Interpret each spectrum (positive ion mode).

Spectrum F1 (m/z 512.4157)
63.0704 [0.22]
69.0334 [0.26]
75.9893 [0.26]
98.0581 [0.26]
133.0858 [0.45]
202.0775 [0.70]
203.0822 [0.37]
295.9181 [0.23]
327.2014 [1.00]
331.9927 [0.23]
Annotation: Likely formula C26H54O8 ([M+NH4]+, ion C26H58NO8+). Elutes at 1602 s. Energy setting: 23.

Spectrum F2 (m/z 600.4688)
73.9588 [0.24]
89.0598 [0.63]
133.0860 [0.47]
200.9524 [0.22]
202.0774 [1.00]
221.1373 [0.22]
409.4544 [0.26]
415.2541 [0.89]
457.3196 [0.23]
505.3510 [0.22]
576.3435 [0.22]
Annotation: Ion formula C30H66NO10+; adduct and structure open. Elutes at 1602 s. Energy setting: 23.

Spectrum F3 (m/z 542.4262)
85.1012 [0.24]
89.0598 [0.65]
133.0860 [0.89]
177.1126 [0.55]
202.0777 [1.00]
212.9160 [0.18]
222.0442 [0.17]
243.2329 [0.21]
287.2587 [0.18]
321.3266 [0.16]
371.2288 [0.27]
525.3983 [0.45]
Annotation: Ion formula C27H60NO9+; adduct and structure open. Class: Organooxygen compounds. Confidence 0.99. Elutes at 1603 s. Energy setting: 23.
Peak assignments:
- 525.3983 C27H57O9+
- 287.2587 C17H35O3+
- 177.1126 C8H17O4+
- 133.0860 C6H13O3+
- 89.0598 C4H9O2+
- 85.1012 C6H13+

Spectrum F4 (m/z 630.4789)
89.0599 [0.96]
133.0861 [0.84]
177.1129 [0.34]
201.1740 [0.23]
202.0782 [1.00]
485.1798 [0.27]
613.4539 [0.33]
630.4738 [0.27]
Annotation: Ion formula probably C31H68NO11+. Confidence 0.54. Elutes at 1603 s. Energy setting: 23.
Peak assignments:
- 630.4738 C31H68NO11+ precursor
- 177.1129 C8H17O4+
- 133.0861 C6H13O3+
- 89.0599 C4H9O2+

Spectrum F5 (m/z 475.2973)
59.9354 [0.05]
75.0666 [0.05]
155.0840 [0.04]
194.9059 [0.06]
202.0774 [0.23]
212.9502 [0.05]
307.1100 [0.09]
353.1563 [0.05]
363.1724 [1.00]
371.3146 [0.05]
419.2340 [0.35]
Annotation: Ion formula probably C28H44O4P+. Class: Organic phosphoric acids and derivatives. Confidence 0.81. Elutes at 1603 s. Energy setting: 23.
Chance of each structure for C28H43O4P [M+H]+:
- bis(2,4-ditert-butylphenyl) hydrogen phosphate, CC(C)(C)c1ccc(OP(=O)(O)Oc2ccc(C(C)(C)C)cc2C(C)(C)C)c(C(C)(C)C)c1: 16%
- CC(C)(C)CC(C)(C)c1ccc(OP(=O)(O)Oc2ccc(C(C)(C)CC(C)(C)C)cc2)cc1: 13%
- not listed: 71%
Peak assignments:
- 419.2340 C24H36O4P+
- 363.1724 C20H28O4P+
- 307.1100 C16H20O4P+
- 155.0840 C5H16O3P+

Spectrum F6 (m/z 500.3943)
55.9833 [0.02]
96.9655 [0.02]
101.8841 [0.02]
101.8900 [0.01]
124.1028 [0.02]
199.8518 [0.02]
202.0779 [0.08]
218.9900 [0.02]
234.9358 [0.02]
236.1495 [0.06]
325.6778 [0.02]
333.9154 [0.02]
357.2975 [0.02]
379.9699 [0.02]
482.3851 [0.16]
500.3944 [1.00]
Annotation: Ion formula C28H54NO6+; adduct and structure open. A better scan would help confirm this. Elutes at 1604 s. Energy setting: 23.

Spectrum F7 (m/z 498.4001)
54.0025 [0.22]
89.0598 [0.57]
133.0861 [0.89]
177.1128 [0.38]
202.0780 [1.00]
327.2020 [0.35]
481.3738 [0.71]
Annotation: Ion formula C25H56NO8+; adduct and structure open. Class: Organooxygen compounds. Confidence 0.98. Elutes at 1604 s. Energy setting: 23.
Peak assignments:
- 481.3738 C25H53O8+
- 327.2020 C14H31O8+
- 177.1128 C8H17O4+
- 133.0861 C6H13O3+
- 89.0598 C4H9O2+

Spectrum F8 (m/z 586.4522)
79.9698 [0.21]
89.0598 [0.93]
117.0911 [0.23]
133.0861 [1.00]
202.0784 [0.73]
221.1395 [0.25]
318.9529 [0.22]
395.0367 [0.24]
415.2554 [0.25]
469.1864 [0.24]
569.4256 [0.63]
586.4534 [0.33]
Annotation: Ion formula probably C29H64NO10+. Confidence 0.63. Elutes at 1604 s. Energy setting: 23.
Chance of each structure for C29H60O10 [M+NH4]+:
- CCCCCCCCCCCOCCOCCOCCOCCOCCOCCOCCOCCOCCO: 20%
- not listed: 80%
Peak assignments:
- 586.4534 C29H64NO10+ precursor
- 569.4256 C29H61O10+
- 133.0861 C6H13O3+
- 117.0911 C6H13O2+
- 89.0598 C4H9O2+

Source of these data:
Organism or sample type: Homo sapiens
Acquired on: Thermo Orbitrap Exploris 240
Time: 24 hours post infection
Treatment: HCMV infection (TB40/E-GFP)
Strain: HFF-hTERT fibroblasts
Material: cultured fibroblast cells
Sample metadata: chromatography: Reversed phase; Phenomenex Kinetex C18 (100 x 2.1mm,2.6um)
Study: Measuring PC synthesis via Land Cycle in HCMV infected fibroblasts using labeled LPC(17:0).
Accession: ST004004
